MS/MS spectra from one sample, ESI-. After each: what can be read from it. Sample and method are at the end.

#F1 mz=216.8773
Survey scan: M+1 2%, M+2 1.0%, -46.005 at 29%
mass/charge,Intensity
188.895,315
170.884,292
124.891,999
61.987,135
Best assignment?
Likely inorganic or metal-containing ion. Estimated probability 0.80. Eluted at 219 s. Collision energy 30.

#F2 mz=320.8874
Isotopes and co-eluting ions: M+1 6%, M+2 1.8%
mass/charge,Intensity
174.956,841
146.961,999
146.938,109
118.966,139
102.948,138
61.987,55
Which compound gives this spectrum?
Likely inorganic or metal-containing ion. Estimated probability 0.80. Eluted at 219 s. Collision energy 30.

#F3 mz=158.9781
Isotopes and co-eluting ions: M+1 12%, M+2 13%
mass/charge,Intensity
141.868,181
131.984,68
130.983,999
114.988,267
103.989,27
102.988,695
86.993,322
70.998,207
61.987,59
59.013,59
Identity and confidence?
Reads as magnesium adduct ion (MgC3H3O6-). A better scan would help confirm this. Estimated probability 0.84. Eluted at 219 s. Collision energy 30.

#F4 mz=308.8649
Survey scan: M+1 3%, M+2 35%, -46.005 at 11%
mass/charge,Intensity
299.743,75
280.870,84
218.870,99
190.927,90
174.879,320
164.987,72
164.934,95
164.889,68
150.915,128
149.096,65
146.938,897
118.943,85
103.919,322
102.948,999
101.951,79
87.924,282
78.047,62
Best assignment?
Likely inorganic or metal-containing ion. Estimated probability 0.80. Eluted at 219 s. Collision energy 30.

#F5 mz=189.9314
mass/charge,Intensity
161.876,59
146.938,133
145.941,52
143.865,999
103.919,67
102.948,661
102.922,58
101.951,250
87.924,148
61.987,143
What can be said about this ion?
Likely inorganic or metal-containing ion. Estimated probability 0.80. The spectrum may be mixed. Eluted at 219 s. Collision energy 30.

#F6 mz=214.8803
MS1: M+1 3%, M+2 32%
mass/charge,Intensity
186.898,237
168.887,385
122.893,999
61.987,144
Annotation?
Likely inorganic or metal-containing ion. Estimated probability 0.80. Eluted at 220 s. Collision energy 30.

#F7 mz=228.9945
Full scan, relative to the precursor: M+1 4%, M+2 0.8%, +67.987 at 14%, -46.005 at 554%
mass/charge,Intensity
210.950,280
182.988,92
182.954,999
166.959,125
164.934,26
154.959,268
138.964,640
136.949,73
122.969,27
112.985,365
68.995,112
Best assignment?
Likely inorganic or metal-containing ion. Estimated probability 0.80. Eluted at 220 s. Collision energy 30.

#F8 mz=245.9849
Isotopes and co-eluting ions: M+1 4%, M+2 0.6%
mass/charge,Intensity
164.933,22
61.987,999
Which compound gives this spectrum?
Likely inorganic or metal-containing ion. Estimated probability 0.65. Eluted at 220 s. Collision energy 30.

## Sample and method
Acquired on: Thermo Q Exactive Orbitrap
Method: negative mode, reversed phase
Run type: pooled QC
Run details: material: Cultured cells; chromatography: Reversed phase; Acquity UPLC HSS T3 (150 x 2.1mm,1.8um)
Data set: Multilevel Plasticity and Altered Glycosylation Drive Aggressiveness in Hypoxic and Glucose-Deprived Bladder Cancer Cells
